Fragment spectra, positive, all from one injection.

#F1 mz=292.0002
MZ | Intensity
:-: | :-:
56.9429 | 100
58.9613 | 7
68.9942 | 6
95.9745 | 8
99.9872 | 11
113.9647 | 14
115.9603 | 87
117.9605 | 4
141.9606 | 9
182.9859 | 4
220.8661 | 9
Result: Reads as inorganic or metal-containing ion.

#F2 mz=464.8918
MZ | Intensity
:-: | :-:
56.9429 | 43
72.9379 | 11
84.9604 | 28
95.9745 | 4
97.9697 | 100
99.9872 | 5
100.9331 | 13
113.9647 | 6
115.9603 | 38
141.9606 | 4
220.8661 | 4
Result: Reads as inorganic or metal-containing ion.

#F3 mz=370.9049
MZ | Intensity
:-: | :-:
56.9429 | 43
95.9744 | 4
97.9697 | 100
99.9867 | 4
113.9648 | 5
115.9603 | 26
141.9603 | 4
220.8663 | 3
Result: Reads as inorganic or metal-containing ion.

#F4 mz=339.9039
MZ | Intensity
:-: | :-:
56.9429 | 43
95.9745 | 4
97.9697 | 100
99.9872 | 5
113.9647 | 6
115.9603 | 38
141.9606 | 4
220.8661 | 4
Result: Reads as inorganic or metal-containing ion.

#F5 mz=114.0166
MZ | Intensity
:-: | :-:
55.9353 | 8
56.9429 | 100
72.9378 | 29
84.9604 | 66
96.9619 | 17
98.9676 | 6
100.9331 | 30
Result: Reads as inorganic or metal-containing ion.

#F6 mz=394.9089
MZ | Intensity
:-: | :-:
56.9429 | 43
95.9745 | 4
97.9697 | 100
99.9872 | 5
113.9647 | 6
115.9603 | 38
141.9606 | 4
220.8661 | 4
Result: Reads as inorganic or metal-containing ion.

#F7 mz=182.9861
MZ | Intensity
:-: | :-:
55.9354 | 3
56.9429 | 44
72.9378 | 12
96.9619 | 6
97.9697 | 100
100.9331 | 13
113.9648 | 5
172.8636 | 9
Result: Likely iron adduct ion: FeC5H7N2O2+.

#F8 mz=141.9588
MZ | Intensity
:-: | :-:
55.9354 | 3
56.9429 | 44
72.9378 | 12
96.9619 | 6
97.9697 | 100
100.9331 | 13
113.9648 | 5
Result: Reads as inorganic or metal-containing ion.

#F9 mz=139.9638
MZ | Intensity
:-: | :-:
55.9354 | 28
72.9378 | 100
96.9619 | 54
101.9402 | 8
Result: Reads as inorganic or metal-containing ion.

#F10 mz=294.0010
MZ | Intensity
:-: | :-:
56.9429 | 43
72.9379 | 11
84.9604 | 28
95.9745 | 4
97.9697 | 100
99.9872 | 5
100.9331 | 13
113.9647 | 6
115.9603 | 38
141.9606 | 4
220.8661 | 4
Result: Reads as inorganic or metal-containing ion.

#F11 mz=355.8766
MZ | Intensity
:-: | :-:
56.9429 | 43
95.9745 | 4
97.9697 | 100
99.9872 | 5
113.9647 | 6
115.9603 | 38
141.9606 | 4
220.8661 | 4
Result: Reads as inorganic or metal-containing ion.

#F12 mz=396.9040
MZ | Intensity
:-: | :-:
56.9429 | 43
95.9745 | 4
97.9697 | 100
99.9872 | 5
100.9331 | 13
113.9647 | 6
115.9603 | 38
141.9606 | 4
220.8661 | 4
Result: Reads as inorganic or metal-containing ion.

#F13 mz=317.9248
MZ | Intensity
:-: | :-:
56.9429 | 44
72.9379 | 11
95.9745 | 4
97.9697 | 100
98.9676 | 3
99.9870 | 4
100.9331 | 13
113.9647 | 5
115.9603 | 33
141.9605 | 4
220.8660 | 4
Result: Reads as inorganic or metal-containing ion.

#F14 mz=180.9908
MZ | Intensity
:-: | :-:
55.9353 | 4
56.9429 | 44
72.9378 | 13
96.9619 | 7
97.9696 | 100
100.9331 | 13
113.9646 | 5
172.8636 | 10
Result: Reads as inorganic or metal-containing ion.

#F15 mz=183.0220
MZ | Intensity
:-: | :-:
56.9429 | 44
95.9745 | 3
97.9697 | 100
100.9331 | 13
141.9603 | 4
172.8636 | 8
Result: Reads as inorganic or metal-containing ion.

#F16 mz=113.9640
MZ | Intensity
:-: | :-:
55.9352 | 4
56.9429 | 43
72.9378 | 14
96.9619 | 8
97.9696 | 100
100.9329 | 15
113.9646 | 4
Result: Reads as inorganic or metal-containing ion.
